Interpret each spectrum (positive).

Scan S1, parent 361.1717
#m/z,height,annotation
72.0811,95,C4H10N+
84.0445,22,C4H6NO+
86.0966,42,C5H12N+
88.0394,18,C3H6NO2+
102.0551,19,C4H8NO2+
118.0865,100,C5H12NO2+
181.0610,41,C8H9N2O3+ (C6H16N2O4 lost)
199.0718,29,C8H11N2O4+ (C6H14N2O3 lost)
201.1239,92,C9H17N2O3+ (C5H8N2O4 lost)
217.0821,23,C8H13N2O5+ (C6H12N2O2 lost)
227.0664,21,C9H11N2O5+ (C5H14N2O2 lost)
229.1184,17,C10H17N2O4+ (C4H8N2O3 lost)
233.1131,15,C9H17N2O5+ (C5H8N2O2 lost)
245.0770,15,C9H13N2O6+ (C5H12N2O lost)
Call: Ion C14H25N4O7+, likely [M+H]+ of C14H24N4O7; structure open. This scan alone may not settle the call. Retention 0.5 min.
Ranked candidates for C14H24N4O7 [M+H]+: 0.30 Asn-Asp-Ile, CCC(C)C(NC(=O)C(CC(=O)O)NC(=O)C(N)CC(N)=O)C(=O)O; 0.03 Asn-Asp-Leu, CC(C)CC(NC(=O)C(CC(=O)O)NC(=O)C(N)CC(N)=O)C(=O)O; 0.67 not listed

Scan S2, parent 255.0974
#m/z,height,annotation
70.0655,11,C4H8N+ (C7H7NO5 lost)
84.0809,36,C5H10N+ (C6H5NO5 lost)
85.0762,12,C4H9N2+ (C7H6O5 lost)
126.0223,14,
126.0553,15,C6H8NO2+ (C5H7NO3 lost)
130.0866,19,C6H12NO2+ (C5H3NO3 lost)
132.1021,11,
137.0462,13,
139.0506,59,C6H7N2O2+ (C5H8O3 lost)
155.0817,15,C7H11N2O2+ (C4H4O3 lost)
156.0269,18,
156.1497,12,
192.1022,20,
255.0973,100,precursor
Call: Tentative composition C11H15N2O5+. Retention 0.4 min.

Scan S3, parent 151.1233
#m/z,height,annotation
70.0655,4,C4H8N+ (C5H7N lost)
72.0811,6,C4H10N+ (C5H5N lost)
82.0140,6,
86.9928,5,
89.0598,9,
100.0245,15,
105.0035,6,
110.0089,9,
121.0651,22,
128.0196,36,
129.0199,5,
130.0173,4,
134.0968,100,C9H12N+ (NH3 lost)
135.1000,11,
Call: Tentative composition C9H15N2+. The call may need more than this one scan. Retention 0.5 min.

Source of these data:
Source: Homo sapiens
Mass spectrometer: Q Exactive
Study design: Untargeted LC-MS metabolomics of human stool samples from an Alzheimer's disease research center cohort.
Material: stool
Project: U19 Stanford ADRC Samples
Tags: metabolomics, stool samples
MassIVE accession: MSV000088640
